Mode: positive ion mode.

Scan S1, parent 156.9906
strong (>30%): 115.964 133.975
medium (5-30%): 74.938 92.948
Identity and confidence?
Reads as inorganic or metal-containing ion. RT 9.9 min.

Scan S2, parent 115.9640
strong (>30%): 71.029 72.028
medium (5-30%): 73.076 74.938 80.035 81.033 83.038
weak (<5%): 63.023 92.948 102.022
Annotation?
Likely nickel adduct ion: NiC2H4NO+. A better scan would help confirm this. RT 9.9 min.

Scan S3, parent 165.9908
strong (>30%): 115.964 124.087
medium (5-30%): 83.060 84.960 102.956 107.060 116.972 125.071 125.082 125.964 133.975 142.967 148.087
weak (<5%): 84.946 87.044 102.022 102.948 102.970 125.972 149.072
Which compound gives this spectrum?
Not annotated. RT 9.9 min.

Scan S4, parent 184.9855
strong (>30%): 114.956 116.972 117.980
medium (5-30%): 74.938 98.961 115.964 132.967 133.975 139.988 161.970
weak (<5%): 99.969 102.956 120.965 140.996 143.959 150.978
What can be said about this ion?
Reads as inorganic or metal-containing ion. RT 9.9 min.

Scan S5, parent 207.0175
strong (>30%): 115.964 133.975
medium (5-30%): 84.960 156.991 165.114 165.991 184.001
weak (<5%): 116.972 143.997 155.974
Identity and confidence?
Reads as inorganic or metal-containing ion. A better scan would help confirm this. RT 10.0 min.

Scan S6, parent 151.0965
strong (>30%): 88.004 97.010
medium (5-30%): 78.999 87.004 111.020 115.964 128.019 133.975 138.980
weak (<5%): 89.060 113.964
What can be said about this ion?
The ion is C6H15O4+. Some main peaks are unassigned, so the spectrum may be mixed. RT 10.0 min.

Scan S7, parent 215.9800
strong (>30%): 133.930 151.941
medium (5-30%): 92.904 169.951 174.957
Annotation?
Reads as inorganic or metal-containing ion. RT 9.9 min.

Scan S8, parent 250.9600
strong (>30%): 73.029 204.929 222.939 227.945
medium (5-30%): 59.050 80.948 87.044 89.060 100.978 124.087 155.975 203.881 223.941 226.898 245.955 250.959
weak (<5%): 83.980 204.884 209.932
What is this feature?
Reads as inorganic or metal-containing ion. RT 10.0 min.

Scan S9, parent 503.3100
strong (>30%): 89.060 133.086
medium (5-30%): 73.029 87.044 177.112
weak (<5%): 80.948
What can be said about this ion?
Tentative formulas, best first: C28H43N2O6+ (81% of fragment height). Low-mass fragments fit 89.060 C4H9O2+, 87.044 C4H7O2+, 73.029 C3H5O2+. Commonly read as 89.060 (polyethylene glycol unit), though other structures fit. RT 9.9 min.

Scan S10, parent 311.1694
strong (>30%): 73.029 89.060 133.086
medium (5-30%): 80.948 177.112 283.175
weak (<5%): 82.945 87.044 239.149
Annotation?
[M+H]+ of C13H26O8, probably O=COCCOCCOCCOCCOCCOCCO. RT 9.9 min.
Structure candidates for C13H26O8 [M+H]+, most likely first: O=COCCOCCOCCOCCOCCOCCO, p=71%; O=C(O)CCOCCOCCOCCOCCOCCO, p=3%; something else, p=26%
Annotated peaks: 73.029: C3H5O2+; 87.044: C4H7O2+; 89.060: C4H9O2+; 177.112: C8H17O4+ loss of C5H10O4; 239.149: C10H23O6+ loss of C3H4O2; 283.175: C12H27O7+ loss of CO

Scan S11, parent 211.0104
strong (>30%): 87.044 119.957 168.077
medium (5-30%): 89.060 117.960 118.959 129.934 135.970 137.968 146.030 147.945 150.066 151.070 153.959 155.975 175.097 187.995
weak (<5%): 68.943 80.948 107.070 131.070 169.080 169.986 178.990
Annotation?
No confident match or formula. RT 10.0 min.

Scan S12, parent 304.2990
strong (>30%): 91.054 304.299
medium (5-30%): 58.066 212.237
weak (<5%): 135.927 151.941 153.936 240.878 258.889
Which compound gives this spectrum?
Benzododecinium, CCCCCCCCCCCC[N+](C)(C)Cc1ccccc1 or a close isomer (C21H38N, [M]+). A better scan would help confirm this. RT 9.9 min.
Structure candidates for C21H38N [M]+, most likely first: Benzododecinium, CCCCCCCCCCCC[N+](C)(C)Cc1ccccc1, p=92%; something else, p=8%
Annotated peaks: 58.066: C3H8N+; 91.054: C7H7+; 212.237: C14H30N+ loss of C7H8; 304.299: C21H38N+ (precursor)

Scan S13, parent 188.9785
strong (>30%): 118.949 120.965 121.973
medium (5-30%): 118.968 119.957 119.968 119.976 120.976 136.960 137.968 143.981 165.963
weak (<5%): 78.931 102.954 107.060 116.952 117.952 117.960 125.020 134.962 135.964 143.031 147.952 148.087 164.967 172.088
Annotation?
Reads as inorganic or metal-containing ion. RT 9.9 min.

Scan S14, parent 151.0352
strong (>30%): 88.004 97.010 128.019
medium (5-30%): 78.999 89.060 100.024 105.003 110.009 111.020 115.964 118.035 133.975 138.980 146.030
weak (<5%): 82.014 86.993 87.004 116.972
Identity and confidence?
Likely magnesium adduct ion: MgC5H7N2O2+. A better scan would help confirm this. RT 9.9 min.

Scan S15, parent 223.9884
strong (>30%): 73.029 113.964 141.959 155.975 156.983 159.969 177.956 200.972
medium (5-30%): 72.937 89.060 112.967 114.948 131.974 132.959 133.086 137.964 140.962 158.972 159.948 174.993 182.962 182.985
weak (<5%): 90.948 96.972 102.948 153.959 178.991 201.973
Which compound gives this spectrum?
Reads as inorganic or metal-containing ion. RT 10.0 min.

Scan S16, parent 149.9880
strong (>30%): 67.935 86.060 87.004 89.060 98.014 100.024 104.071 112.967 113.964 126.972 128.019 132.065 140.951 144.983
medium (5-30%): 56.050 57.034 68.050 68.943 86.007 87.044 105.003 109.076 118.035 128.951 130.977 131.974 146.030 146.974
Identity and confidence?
Reads as inorganic or metal-containing ion. A better scan would help confirm this. RT 10.0 min.

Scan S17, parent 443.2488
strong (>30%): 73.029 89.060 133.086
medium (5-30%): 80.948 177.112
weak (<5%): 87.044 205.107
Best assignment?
Ion C19H39O11+, likely [M+H]+ of C19H38O11; structure open. RT 9.9 min.
Structure candidates for C19H38O11 [M+H]+, most likely first: O=COCCOCCOCCOCCOCCOCCOCCOCCOCCO (in silico), p=17%; O=C(O)CCOCCOCCOCCOCCOCCOCCOCCOCCO, p=5%; something else, p=78%
Annotated peaks: 73.029: C3H5O2+; 87.044: C4H7O2+; 89.060: C4H9O2+; 177.112: C8H17O4+; 205.107: C9H17O5+

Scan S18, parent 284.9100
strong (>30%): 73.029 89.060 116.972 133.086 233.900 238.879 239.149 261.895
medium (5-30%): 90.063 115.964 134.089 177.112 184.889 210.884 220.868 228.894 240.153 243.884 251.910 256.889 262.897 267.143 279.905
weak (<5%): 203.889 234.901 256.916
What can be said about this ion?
Reads as inorganic or metal-containing ion. RT 9.9 min.

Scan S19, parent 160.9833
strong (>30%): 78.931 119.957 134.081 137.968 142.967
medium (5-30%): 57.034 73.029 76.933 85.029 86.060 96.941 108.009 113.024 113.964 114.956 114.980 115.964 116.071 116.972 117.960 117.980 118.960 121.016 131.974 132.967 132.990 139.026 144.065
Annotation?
Reads as inorganic or metal-containing ion. RT 10.0 min.

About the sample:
Acquired on: Q Exactive
Study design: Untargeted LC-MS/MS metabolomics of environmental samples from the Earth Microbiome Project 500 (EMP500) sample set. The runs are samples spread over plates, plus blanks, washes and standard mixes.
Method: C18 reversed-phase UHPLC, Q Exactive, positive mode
Run type: blank
Project: EMP 500 Metabolomics
Tags: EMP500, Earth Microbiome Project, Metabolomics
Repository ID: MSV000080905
